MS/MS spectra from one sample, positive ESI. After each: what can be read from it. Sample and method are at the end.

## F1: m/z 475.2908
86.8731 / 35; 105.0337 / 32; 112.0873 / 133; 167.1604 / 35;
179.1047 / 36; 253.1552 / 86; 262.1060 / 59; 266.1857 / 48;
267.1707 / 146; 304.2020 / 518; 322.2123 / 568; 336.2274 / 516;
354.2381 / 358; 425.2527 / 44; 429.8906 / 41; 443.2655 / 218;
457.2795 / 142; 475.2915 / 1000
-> Mass differences fit H2O to 457.2795, CH4O to 443.2655. Low-mass fragments fit 112.0873 C5H10N3+. Tentative formulas, best first: C25H39N4O5+ (88% of fragment height). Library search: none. Elutes at 4.8 min.

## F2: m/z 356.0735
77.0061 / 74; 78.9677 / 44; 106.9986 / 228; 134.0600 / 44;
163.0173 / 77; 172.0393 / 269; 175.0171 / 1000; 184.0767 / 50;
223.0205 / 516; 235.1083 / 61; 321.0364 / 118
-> Mass differences fit H2O + NH3 to 321.0364. Tentative formulas, best first: C14H18N3O4S2+ (90% of fragment height). Top candidate: [M+H]+ of C14H17N3O4S2. Under C14H18N3O4S2+: assigned ions: 321.0364 C14H13N2O3S2+, 235.1083 C12H15N2O3+, 223.0205 C6H11N2O3S2+, 184.0767 C12H10NO+, 134.0600 C8H8NO+, 106.9986 C3H7S2+, 78.9677 CH3S2+, 77.0061 C2H5OS+. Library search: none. Elutes at 4.8 min.

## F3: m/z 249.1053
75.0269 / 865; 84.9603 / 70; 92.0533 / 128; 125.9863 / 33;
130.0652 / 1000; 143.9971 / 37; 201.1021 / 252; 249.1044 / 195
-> Likely 2-(1H-indol-3-yl)-N-(2-methylsulfanylethyl)acetamide, CSCCNC(=O)Cc1c[nH]c2ccccc12 (C13H16N2OS, [M+H]+). Likely class: Indoles and derivatives. Elutes at 4.9 min.
Peak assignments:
75.0269 C3H7S+ (C10H10N2O lost)
92.0533 C3H10NS+ (C10H7NO lost)
130.0652 C9H8N+ indolylmethyl (quinolinium)
201.1021 C12H13N2O+ (CH4S lost)
249.1044 C13H17N2OS+ (precursor)
Candidates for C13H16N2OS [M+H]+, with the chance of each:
76% 2-(1H-indol-3-yl)-N-(2-methylsulfanylethyl)acetamide, CSCCNC(=O)Cc1c[nH]c2ccccc12
24% none of these

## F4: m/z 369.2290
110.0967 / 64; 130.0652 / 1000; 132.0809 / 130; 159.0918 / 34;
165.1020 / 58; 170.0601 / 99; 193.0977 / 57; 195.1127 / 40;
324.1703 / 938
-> Best ion formula, uncertain: C21H29N4O2+. Elutes at 4.9 min.
Peak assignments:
110.0967 C7H12N+
130.0652 C9H8N+
132.0809 C9H10N+
165.1020 C9H13N2O+
170.0601 C11H8NO+ (C10H21N3O lost)
193.0977 C10H13N2O2+ (C11H16N2 lost)
195.1127 C10H15N2O2+ (C11H14N2 lost)
324.1703 C19H22N3O2+ (C2H7N lost)
Candidates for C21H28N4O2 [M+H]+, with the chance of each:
44% CN(C)CCCN1CC(=O)N2C(Cc3c([nH]c4ccccc34)C2(C)C)C1=O
56% none of these

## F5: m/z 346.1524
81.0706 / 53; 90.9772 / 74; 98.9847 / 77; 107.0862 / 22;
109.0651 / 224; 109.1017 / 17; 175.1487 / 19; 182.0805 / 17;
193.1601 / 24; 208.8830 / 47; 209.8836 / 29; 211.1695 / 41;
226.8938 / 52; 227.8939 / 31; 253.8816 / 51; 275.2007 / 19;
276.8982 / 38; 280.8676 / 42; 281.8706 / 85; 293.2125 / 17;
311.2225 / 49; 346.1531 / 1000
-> Best ion formula, uncertain: C19H21N3NaO2+. Another ion of the same compound would help confirm this. Elutes at 4.9 min.

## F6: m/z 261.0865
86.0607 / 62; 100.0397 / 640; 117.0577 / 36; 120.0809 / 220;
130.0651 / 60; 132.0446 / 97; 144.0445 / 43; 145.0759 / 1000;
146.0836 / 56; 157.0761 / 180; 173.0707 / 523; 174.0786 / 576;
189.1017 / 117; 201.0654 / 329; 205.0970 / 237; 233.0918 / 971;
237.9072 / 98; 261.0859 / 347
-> Mass differences fit CO to 233.0918, C2H4O2 to 201.0654. Tentative formulas, best first: C13H13N2O4+ (93% of fragment height). Top candidate: [M+H]+ of C13H12N2O4. Under C13H13N2O4+: fragment formulas: 233.0918 C12H13N2O3+, 205.0970 C11H13N2O2+, 201.0654 C11H9N2O2+, 189.1017 C11H13N2O+, 173.0707 C10H9N2O+, 157.0761 C10H9N2+, 145.0759 C9H9N2+, 144.0445 C9H6NO+, 132.0446 C8H6NO+, 130.0651 C9H8N+, 120.0809 C8H10N+, 100.0397 C4H6NO2+, 86.0607 C4H8NO+. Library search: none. Elutes at 4.9 min.

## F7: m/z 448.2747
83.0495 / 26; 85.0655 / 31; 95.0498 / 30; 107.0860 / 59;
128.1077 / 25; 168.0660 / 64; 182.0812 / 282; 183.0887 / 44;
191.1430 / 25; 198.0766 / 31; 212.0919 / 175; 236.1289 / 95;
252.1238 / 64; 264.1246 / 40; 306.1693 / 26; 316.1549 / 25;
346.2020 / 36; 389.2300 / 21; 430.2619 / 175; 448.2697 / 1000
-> Low-mass fragments fit 168.0660 C8H10NO3+, 128.1077 C7H14NO+, 107.0860 C8H11+, 95.0498 C6H7O+, 85.0655 C5H9O+, 83.0495 C5H7O+. No confident formula. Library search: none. Elutes at 4.9 min.

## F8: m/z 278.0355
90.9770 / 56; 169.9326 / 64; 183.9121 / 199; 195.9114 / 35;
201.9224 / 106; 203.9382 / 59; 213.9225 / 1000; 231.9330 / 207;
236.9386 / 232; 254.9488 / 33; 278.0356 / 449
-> Reads as inorganic or metal-containing ion. Elutes at 4.9 min.

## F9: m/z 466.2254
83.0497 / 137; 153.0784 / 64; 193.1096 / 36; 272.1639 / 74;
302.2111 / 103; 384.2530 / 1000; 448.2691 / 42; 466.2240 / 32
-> Tentative formulas, best first: C24H36NO6S+ (86% of fragment height). Under C24H36NO6S+: main product ions: 384.2530 C24H34NO3+, 302.2111 C19H28NO2+, 272.1639 C17H22NO2+, 83.0497 C5H7O+. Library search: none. Elutes at 5.0 min.

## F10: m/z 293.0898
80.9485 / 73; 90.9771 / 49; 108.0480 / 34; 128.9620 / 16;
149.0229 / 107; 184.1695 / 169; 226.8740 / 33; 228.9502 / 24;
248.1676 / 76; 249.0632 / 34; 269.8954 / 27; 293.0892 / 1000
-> The ion is C15H14N2NaO3+. Another ion of the same compound would help confirm this. Elutes at 5.0 min.

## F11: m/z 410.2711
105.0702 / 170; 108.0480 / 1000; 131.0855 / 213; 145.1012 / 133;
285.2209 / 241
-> C23H40NO3S+; most likely C23H39NO3S as [M+H]+. No structure assigned. Likely class: Steroids and steroid derivatives. Elutes at 5.0 min.
Peak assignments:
105.0702 C8H9+
108.0480 C3H10NOS+
131.0855 C10H11+
145.1012 C11H13+
285.2209 C20H29O+ (C3H11NO2S lost)

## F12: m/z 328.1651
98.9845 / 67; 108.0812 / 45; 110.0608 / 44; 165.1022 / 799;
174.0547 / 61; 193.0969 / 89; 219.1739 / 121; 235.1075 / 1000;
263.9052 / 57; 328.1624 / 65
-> Tentative formulas, best first: C18H22N3O3+ (69% of fragment height). Top candidate: [M+H]+ of C18H21N3O3. Under C18H22N3O3+: fragment formulas: 235.1075 C12H15N2O3+, 193.0969 C10H13N2O2+, 174.0547 C10H8NO2+, 165.1022 C9H13N2O+, 110.0608 C6H8NO+, 108.0812 C7H10N+. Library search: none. Elutes at 5.0 min.

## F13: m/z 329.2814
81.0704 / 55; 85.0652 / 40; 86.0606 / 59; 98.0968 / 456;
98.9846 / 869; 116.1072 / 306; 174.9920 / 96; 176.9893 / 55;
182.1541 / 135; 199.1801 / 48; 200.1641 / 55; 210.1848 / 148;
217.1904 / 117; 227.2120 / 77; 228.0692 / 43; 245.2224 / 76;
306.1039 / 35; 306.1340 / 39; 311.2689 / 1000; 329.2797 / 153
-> C18H37N2O3+; most likely C18H36N2O3 as [M+H]+. No structure assigned. Elutes at 5.1 min.
Peak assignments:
81.0704 C6H9+
85.0652 C5H9O+
86.0606 C4H8NO+
98.0968 C6H12N+
116.1072 C6H14NO+
182.1541 C11H20NO+ (C7H17NO2 lost)
199.1801 C11H23N2O+ (C7H14O2 lost)
200.1641 C11H22NO2+ (C7H15NO lost)
210.1848 C13H24NO+ (C5H13NO2 lost)
217.1904 C11H25N2O2+ (C7H12O lost)
227.2120 C13H27N2O+ (C5H10O2 lost)
245.2224 C13H29N2O2+ (C5H8O lost)
311.2689 C18H35N2O2+ (H2O lost)
329.2797 C18H37N2O3+ (precursor)

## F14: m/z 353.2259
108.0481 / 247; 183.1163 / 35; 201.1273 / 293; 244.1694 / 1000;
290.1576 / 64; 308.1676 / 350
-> Best ion formula, uncertain: C19H33N2O2S+. Elutes at 5.1 min.
Peak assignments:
108.0481 C3H10NOS+
201.1273 C14H17O+ (C5H16N2OS lost)
244.1694 C16H22NO+ (C3H11NOS lost)
290.1576 C17H24NOS+ (C2H9NO lost)
308.1676 C17H26NO2S+ (C2H7N lost)

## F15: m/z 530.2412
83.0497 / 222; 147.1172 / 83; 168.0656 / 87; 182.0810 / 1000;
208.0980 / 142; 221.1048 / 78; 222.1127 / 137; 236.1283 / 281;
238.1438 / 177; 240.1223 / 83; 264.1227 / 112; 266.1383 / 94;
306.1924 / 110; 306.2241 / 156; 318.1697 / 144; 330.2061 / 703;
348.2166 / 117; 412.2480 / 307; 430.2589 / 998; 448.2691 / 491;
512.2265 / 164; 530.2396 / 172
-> Tentative formulas, best first: C25H40NO9S+ (92% of fragment height). Under C25H40NO9S+: fragments: 448.2691 C25H38NO6+, 430.2589 C25H36NO5+, 348.2166 C20H30NO4+, 330.2061 C20H28NO3+, 318.1697 C18H24NO4+, 306.2241 C19H32NS+, 306.1924 C14H28NO6+, 266.1383 C14H20NO4+, 264.1227 C14H18NO4+, 240.1223 C12H18NO4+, 238.1438 C13H20NO3+, 236.1283 C13H18NO3+, 222.1127 C12H16NO3+, 208.0980 C11H14NO3+, 182.0810 C9H12NO3+, 168.0656 C8H10NO3+, 147.1172 C11H15+, 83.0497 C5H7O+. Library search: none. Elutes at 5.2 min.

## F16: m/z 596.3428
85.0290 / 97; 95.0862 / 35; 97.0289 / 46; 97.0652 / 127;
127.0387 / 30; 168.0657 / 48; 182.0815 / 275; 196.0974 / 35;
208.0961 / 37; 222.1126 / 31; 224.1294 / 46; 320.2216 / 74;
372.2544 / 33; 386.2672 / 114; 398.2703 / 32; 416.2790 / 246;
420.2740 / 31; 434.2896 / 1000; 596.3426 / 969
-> Best ion formula, uncertain: C31H50NO10+. Elutes at 5.3 min.
Peak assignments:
85.0290 C4H5O2+
97.0289 C5H5O2+
97.0652 C6H9O+
168.0657 C8H10NO3+
182.0815 C9H12NO3+
320.2216 C19H30NO3+
416.2790 C25H38NO4+ (C6H12O6 lost)
434.2896 C25H40NO5+ (C6H10O5 lost)
596.3426 C31H50NO10+ (precursor)

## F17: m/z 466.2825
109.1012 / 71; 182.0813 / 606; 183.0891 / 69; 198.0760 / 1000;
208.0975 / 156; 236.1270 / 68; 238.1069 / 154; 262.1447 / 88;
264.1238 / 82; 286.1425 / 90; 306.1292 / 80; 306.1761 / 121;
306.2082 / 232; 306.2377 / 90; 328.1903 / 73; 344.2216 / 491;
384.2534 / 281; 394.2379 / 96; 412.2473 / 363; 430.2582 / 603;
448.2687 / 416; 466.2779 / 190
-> Low-mass fragments fit 109.1012 C8H13+. No confident formula. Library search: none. Elutes at 5.3 min.

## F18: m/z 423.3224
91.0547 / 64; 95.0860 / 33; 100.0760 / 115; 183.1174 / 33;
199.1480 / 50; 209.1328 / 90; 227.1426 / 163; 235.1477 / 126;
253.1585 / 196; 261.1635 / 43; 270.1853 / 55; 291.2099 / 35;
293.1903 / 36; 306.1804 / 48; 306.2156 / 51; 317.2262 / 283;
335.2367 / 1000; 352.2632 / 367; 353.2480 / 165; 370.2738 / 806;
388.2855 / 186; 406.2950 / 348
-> C24H43N2O4+; most likely C24H39NO4 as [M+NH4]+. No structure assigned. Likely class: Steroids and steroid derivatives. Elutes at 5.4 min.
Peak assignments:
91.0547 C7H7+
100.0760 C5H10NO+
199.1480 C15H19+
209.1328 C16H17+
227.1426 C16H19O+ (C8H24N2O3 lost)
352.2632 C24H34NO+ (H9NO3 lost)
370.2738 C24H36NO2+ (2 H2O + NH3 lost)
388.2855 C24H38NO3+ (H2O + NH3 lost)
406.2950 C24H40NO4+ (NH3 lost)
Candidates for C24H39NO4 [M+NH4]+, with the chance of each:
18% CC(CCC(N)=O)C1CCC2C3C(=O)CC4CC(O)CCC4(C)C3CC(O)C12C (in silico)
82% none of these

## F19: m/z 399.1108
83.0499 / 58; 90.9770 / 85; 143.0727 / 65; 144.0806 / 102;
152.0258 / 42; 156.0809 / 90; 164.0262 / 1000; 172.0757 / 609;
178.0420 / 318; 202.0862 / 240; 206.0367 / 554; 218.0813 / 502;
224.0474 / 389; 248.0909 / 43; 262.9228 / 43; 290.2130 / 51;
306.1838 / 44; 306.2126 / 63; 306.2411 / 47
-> C21H20ClN2O4+; most likely C21H19ClN2O4 as [M+H]+. No structure assigned. Elutes at 5.4 min.
Peak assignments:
83.0499 C5H7O+
144.0806 C10H10N+
152.0258 C8H7ClN+
156.0809 C11H10N+
164.0262 C9H7ClN+
172.0757 C11H10NO+
178.0420 C10H9ClN+
202.0862 C12H12NO2+ (C9H8ClNO2 lost)
206.0367 C11H9ClNO+ (C10H11NO3 lost)
218.0813 C12H12NO3+ (C9H8ClNO lost)
224.0474 C11H11ClNO2+ (C10H9NO2 lost)
248.0909 C13H14NO4+ (C8H6ClN lost)

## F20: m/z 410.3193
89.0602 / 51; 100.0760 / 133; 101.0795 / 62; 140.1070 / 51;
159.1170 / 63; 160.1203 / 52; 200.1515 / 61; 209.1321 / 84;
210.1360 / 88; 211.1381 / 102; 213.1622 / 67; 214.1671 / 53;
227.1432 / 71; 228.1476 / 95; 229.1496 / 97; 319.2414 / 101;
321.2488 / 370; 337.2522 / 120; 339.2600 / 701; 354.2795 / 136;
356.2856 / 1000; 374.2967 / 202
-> Low-mass fragments fit 159.1170 C12H15+, 140.1070 C8H14NO+, 100.0760 C5H10NO+, 89.0602 C4H9O2+. No confident formula. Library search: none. Elutes at 5.4 min.

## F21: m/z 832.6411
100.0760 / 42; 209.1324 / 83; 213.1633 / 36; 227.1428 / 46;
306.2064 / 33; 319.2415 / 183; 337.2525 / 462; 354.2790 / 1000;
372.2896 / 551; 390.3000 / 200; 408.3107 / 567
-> [2M+NH4]+ of C24H41NO4; best candidate, uncertain: CC(CCC(N)=O)C1CCC2C3C(O)CC4CC(O)CCC4(C)C3CC(O)C12C. Another ion of the same compound would help confirm this. Elutes at 5.5 min.
Peak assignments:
100.0760 C5H10NO+
209.1324 C16H17+
227.1428 C16H19O+
319.2415 C24H31+
337.2525 C24H33O+
354.2790 C24H36NO+
372.2896 C24H38NO2+
390.3000 C24H40NO3+
408.3107 C24H42NO4+

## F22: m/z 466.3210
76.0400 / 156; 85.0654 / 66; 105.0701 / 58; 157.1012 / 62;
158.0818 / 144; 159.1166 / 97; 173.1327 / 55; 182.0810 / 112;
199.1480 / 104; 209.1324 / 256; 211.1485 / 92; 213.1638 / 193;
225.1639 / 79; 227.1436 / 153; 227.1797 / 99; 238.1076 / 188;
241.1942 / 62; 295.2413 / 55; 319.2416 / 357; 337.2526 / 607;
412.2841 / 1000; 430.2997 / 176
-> Mass differences fit 2 H2O to 430.2997. Low-mass fragments fit 173.1327 C13H17+, 159.1166 C12H15+, 158.0818 C7H12NO3+, 157.1012 C12H13+, 105.0701 C8H9+, 85.0654 C5H9O+, 76.0400 C2H6NO2+. No confident formula. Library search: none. Elutes at 5.5 min.

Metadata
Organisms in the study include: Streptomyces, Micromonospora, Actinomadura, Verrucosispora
Acquired on: Q Exactive
Preparation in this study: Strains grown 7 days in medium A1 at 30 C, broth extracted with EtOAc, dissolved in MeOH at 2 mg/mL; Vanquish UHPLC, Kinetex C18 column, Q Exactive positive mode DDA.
Sample: time: 7 days; medium: medium A1; extract: ethyl acetate; strain: PTE-061; method: Q Exactive, C18, positive mode; material: bacterial culture crude extract
Dataset: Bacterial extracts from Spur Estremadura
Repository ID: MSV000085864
